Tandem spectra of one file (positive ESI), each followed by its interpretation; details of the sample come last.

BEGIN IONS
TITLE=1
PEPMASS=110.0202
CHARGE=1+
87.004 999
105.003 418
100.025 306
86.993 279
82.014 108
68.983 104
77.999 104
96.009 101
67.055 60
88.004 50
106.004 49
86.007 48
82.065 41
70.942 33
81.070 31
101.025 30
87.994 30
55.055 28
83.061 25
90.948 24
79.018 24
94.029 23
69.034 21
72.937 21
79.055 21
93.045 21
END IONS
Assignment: Probably not a sample metabolite as such: magnesium adduct ion, MgC2H4N3O+. RT = 1.1 min

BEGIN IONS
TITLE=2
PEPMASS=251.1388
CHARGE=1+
251.139 999 C13H19N2O3+ (precursor)
205.134 410 C12H17N2O+ (CH2O2 lost)
136.076 173 C8H10NO+
80.050 132 C5H6N+
110.060 102 C6H8NO+
154.084 101
196.097 101 C10H14NO3+ (C3H5N lost)
138.053 87
101.060 77 C5H9O2+
59.050 74 C3H7O+
206.137 67
193.097 57 C10H13N2O2+ (C3H6O lost)
95.086 54 C7H11+
97.065 46 C6H9O+
197.117 44 C11H17O3+ (C2H2N2 lost)
116.942 43
189.226 42
105.070 41 C8H9+
110.016 39
84.081 39 C5H10N+
93.070 38 C7H9+
127.039 38 C6H7O3+
231.844 37
78.905 36
113.887 35
86.998 35
244.753 34
67.000 32
END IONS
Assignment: Ion formula C13H19N2O3+; adduct and structure open. This scan alone may not settle the call. RT = 1.1 min

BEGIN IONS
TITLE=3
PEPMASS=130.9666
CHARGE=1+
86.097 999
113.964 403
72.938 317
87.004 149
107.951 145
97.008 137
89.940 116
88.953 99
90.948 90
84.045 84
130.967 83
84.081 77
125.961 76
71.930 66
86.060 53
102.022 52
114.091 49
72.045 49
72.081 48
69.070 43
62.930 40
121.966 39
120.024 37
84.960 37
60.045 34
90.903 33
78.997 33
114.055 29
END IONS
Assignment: Probably not a sample metabolite as such: iron adduct ion, FeC2H5NO2+. RT = 1.1 min

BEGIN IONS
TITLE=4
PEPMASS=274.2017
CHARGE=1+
274.202 999 C14H28NO4+ (precursor)
256.191 192 C14H26NO3+ (H2O lost)
149.060 187 C9H9O2+
126.022 185
121.065 117 C8H9O+
196.170 100 C12H22NO+ (C2H6O3 lost)
116.071 66 C5H10NO2+
194.191 42 C13H24N+ (CH4O4 lost)
86.097 35 C5H12N+
70.066 34 C4H8N+
257.195 29
216.123 23 C10H18NO4+ (C4H10 lost)
116.107 22 C6H14NO+
108.011 20
212.201 19 C13H26NO+ (CH2O3 lost)
214.180 17 C12H24NO2+ (C2H4O2 lost)
229.155 16
232.924 15
150.063 14
220.170 13 C14H22NO+ (3 H2O lost)
93.070 13 C7H9+
107.049 13 C7H7O+
252.923 13
128.071 13 C6H10NO2+
224.928 13
213.123 12
257.150 11
175.938 10
END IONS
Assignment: Ion C14H28NO4+, likely [M+H]+ of C14H27NO4; structure open. RT = 1.1 min.
Chance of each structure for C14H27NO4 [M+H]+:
CC1NC(CCCCCC(O)CC(=O)O)CCC1O (in silico) (12%)
CCCC(O)CC1CCCC(CC(O)CC(=O)O)N1 (in silico) (3%)
none of these (85%)

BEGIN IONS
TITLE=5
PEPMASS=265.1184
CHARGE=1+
158.060 999 C10H8NO+
105.034 151 C7H5O+
146.060 146 C9H8NO+
122.071 143
247.108 112 C13H15N2O3+ (H2O lost)
163.076 108 C10H11O2+
256.940 101
87.044 72 C4H7O2+
159.063 71
130.065 65 C9H8N+
175.087 63 C10H11N2O+ (C3H6O3 lost)
162.092 47 C10H12NO+
265.119 45 C13H17N2O4+ (precursor)
178.086 43 C10H12NO2+ (C3H5NO2 lost)
125.096 41 C8H13O+
144.081 35
120.081 34
208.781 32
109.101 31
248.112 30
70.065 29
144.048 28
84.960 27
192.084 26
175.112 26
162.055 26
236.879 25
116.114 25
END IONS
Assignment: Ion formula C13H17N2O4+; adduct and structure open. This scan alone may not settle the call. RT = 1.2 min

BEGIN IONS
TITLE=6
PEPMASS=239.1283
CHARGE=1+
105.034 999 C7H5O+
163.076 715 C10H11O2+ (C3H8O2 lost)
149.060 424 C9H9O2+ (C4H10O2 lost)
59.050 313 C3H7O+
101.060 198 C5H9O2+
164.079 84
106.037 77
150.063 55
181.050 54 C9H9O4+ (C4H10 lost)
137.060 43 C8H9O2+
73.029 41 C3H5O2+
120.081 34
144.081 34
57.034 33
60.081 30
89.060 30
196.144 30
91.054 28
123.081 28
198.076 27
72.081 24
180.066 23
203.082 23
84.960 23
87.044 23
121.101 22
109.065 21
239.127 20 C13H19O4+ (precursor)
END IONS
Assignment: Ion C13H19O4+, likely [M+H]+ of C13H18O4; structure open. RT = 1.2 min

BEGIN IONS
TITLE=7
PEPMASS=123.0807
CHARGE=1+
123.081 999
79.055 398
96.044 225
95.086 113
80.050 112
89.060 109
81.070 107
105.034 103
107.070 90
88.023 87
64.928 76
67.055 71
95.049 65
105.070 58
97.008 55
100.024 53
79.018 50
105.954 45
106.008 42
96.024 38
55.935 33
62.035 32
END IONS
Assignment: Ion C8H11O+, likely [M+H]+ of C8H10O; structure open. RT = 1.2 min

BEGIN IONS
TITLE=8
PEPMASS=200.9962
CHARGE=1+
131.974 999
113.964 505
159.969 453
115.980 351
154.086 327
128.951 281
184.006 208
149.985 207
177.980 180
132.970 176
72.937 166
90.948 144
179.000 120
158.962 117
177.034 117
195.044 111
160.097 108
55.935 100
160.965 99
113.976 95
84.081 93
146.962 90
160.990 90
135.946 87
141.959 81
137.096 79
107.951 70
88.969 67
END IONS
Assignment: Likely inorganic or metal-containing ion. RT = 1.2 min

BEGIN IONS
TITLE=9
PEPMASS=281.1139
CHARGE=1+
86.097 999 C5H12N+
162.055 919 C9H8NO2+
236.056 337 C11H10NO5+ (C2H7N lost)
264.051 308
120.081 289 C8H10N+
137.060 275 C8H9O2+
70.029 170 C3H4NO+
266.925 164
116.071 156 C5H10NO2+
166.087 139 C9H12NO2+
264.160 122
235.108 119 C12H15N2O3+ (CH2O2 lost)
103.123 114
218.045 112 C11H8NO4+ (C2H9NO lost)
163.058 94
70.066 94 C4H8N+
281.114 79 C13H17N2O5+ (precursor)
190.050 74 C10H8NO3+ (C3H9NO2 lost)
149.024 72 C8H5O3+
105.034 68 C7H5O+
163.076 68 C10H11O2+
98.060 58 C5H8NO+
72.081 57 C4H10N+
216.066 55 C12H10NO3+ (CH7NO2 lost)
217.069 50
179.071 49 C10H11O3+
193.050 49 C10H9O4+ (C3H8N2O lost)
269.246 46
END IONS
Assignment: Tentative composition C13H17N2O5+. RT = 1.2 min

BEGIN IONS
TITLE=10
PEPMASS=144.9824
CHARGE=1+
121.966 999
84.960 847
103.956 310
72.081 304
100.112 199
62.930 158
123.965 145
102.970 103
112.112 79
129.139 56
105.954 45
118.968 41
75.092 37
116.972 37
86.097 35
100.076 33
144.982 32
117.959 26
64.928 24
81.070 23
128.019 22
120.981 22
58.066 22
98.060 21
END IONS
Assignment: Likely inorganic or metal-containing ion. RT = 1.2 min

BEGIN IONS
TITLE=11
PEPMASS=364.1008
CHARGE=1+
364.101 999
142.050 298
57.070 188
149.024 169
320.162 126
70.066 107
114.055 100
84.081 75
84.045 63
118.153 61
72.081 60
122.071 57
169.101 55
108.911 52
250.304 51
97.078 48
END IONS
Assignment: Formula candidates: C15H19NNaO8+, score 0.58; C21H18NO3S+, score 0.40. Top candidate: [M+Na]+ of C15H19NO8. If C15H19NNaO8+: main product ions: 169.101 C13H13+, 149.024 C8H5O3+, 142.050 C6H8NO3+, 114.055 C5H8NO2+, 84.081 C5H10N+, 84.045 C4H6NO+, 72.081 C4H10N+, 70.066 C4H8N+, 57.070 C4H9+. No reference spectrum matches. RT = 1.2 min

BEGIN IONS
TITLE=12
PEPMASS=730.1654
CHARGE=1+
303.138 999
136.062 370 C5H6N5+ protonated adenine
304.140 170
201.069 155
159.059 150 C6H11N2OS+
348.070 110
142.087 61 C7H12NO2+
171.105 56
324.202 55
93.989 51
55.048 44
65.958 42
END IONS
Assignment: Likely 3'-dephospho-acetyl-coenzyme A, CC(=O)SCCNC(=O)CCNC(=O)C(O)C(C)(C)COP(=O)(O)OP(=O)(O)OCC1OC(n2cnc3c(N)ncnc32)C(O)C1O (C23H37N7O14P2S, [M+H]+). RT = 1.2 min.
Chance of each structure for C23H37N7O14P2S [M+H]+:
3'-dephospho-acetyl-coenzyme A, CC(=O)SCCNC(=O)CCNC(=O)C(O)C(C)(C)COP(=O)(O)OP(=O)(O)OCC1OC(n2cnc3c(N)ncnc32)C(O)C1O (71%)
none of these (29%)

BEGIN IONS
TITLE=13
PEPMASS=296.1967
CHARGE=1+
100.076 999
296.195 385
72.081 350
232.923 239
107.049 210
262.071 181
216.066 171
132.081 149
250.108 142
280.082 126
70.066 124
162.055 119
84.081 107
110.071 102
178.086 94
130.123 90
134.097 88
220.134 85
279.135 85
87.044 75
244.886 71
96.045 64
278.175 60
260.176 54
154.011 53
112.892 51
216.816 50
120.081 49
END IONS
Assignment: By mass alone: 134.097 C9H12N+, 132.081 C9H10N+, 130.123 C7H16NO+, 110.071 C5H8N3+, 107.049 C7H7O+, 100.076 C5H10NO+, 96.045 C5H6NO+, 87.044 C4H7O2+, 84.081 C5H10N+, 72.081 C4H10N+, 70.066 C4H8N+. Formula candidates: C15H26N3O3+, score 0.16. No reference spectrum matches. RT = 1.2 min

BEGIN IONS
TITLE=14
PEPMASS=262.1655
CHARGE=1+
70.066 999 C4H8N+
86.097 751 C5H12N+
245.092 106
121.065 80 C8H9O+
144.081 78 C10H10N+
202.087 76
160.076 72 C10H10NO+
134.060 68 C8H8NO+
202.050 65
155.071 61
244.118 58
85.029 56 C4H5O2+
238.930 54
147.092 48
130.050 48 C5H8NO3+
150.059 47
118.050 45 C4H8NO3+
107.086 45 C8H11+
209.118 44 C12H17O3+ (2 H2O + NH3 lost)
84.045 42 C4H6NO+
209.154 42
123.080 42 C8H11O+
220.144 39
57.007 36
256.843 36
END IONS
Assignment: Ion C12H24NO5+, likely [M+H]+ of C12H23NO5; structure open. This scan alone may not settle the call. RT = 1.3 min.
Chance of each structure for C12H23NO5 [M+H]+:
CC(C)CC(NC(=O)C(O)C(C)(C)CO)C(=O)O (10%)
CCC(C)C(NC(=O)C(O)C(C)(C)CO)C(=O)O (in silico) (3%)
none of these (87%)

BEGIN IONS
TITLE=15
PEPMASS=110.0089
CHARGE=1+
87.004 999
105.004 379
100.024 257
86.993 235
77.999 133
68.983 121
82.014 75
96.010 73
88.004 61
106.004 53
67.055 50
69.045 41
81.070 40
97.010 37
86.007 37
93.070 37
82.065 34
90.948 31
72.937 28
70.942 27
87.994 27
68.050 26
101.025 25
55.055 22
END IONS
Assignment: Probably not a sample metabolite as such: magnesium adduct ion, MgC3H4NO2+. RT = 1.3 min

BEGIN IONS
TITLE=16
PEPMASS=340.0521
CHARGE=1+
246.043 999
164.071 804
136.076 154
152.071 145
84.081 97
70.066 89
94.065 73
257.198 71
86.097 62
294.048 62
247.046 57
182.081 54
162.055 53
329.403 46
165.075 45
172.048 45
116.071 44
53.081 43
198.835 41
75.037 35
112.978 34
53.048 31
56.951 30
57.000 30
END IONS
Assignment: By mass alone: 136.076 C8H10NO+, 94.065 C6H8N+, 86.097 C5H12N+, 84.081 C5H10N+, 70.066 C4H8N+. Formula candidates: C14H15ClN3O3S+, score 0.45; C11H18NO7S2+, score 0.43; C13H15N3O4PS+, score 0.12. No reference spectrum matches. RT = 1.3 min

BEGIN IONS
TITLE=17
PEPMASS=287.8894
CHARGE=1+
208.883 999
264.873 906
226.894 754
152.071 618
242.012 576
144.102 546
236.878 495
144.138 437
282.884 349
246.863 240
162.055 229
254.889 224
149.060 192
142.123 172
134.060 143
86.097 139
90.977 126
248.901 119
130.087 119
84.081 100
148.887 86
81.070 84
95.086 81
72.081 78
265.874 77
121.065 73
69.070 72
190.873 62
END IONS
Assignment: Likely inorganic or metal-containing ion. This scan alone may not settle the call. RT = 1.4 min

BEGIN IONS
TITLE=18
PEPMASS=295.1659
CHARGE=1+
86.097 999 C5H12N+
72.081 193 C4H10N+
278.176 138
267.883 128
182.081 126 C9H12NO3+
100.076 99 C5H10NO+
69.034 86 C4H5O+
130.123 78 C7H16NO+
261.097 78
136.076 76 C8H10NO+
162.055 76 C9H8NO2+
85.029 64 C4H5O2+
232.924 60
165.055 59 C9H9O3+
295.166 56 C15H23N2O4+ (precursor)
107.049 53 C7H7O+
220.134 51 C13H18NO2+ (C2H5NO2 lost)
70.066 50 C4H8N+
163.058 46
229.071 44
87.100 44
279.134 28
285.894 27
120.081 25
84.081 24
159.066 22
175.061 22
END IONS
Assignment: Likely H-Leu-Tyr-OH, CC(C)CC(N)C(=O)NC(Cc1ccc(O)cc1)C(=O)O or a close isomer (C15H22N2O4, [M+H]+). RT = 1.4 min.
Chance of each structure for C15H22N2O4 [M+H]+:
H-Leu-Tyr-OH, CC(C)CC(N)C(=O)NC(Cc1ccc(O)cc1)C(=O)O (18%)
Ile-Tyr, CCC(C)C(N)C(=O)NC(Cc1ccc(O)cc1)C(=O)O (8%)
none of these (74%)

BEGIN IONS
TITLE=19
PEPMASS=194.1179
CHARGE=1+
194.118 999 C11H16NO2+ (precursor)
135.044 591 C8H7O2+ (C3H9N lost)
58.066 201 C3H8N+
89.060 117
170.973 117
172.978 69
126.972 63
125.964 63
131.951 62
73.029 60 C3H5O2+
149.962 55
59.050 54 C3H7O+
188.925 51
141.971 47
142.978 45
83.930 41
133.086 40
170.915 39
122.060 37 C7H8NO+ (C4H8O lost)
136.048 35
128.951 34
107.049 33 C7H7O+ (C4H9NO lost)
107.086 30 C8H11+ (C3H5NO2 lost)
138.066 30
178.951 29
156.958 28
121.101 27
85.946 27
END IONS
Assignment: Tentative composition C11H16NO2+. RT = 1.4 min.
Chance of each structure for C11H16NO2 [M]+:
(3-carboxyphenyl)methyl-trimethylazanium, C[N+](C)(C)Cc1cccc(C(=O)O)c1 (36%)
(4-carboxyphenyl)methyl-trimethylazanium, C[N+](C)(C)Cc1ccc(C(=O)O)cc1 (5%)
none of these (59%)

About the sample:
Organism or sample type: Mus musculus
Acquired on: Q Exactive
Method: C18 positive mode DDA Q Exactive
Material: feces
Title: Maternal Infant Mouse Antibiotics
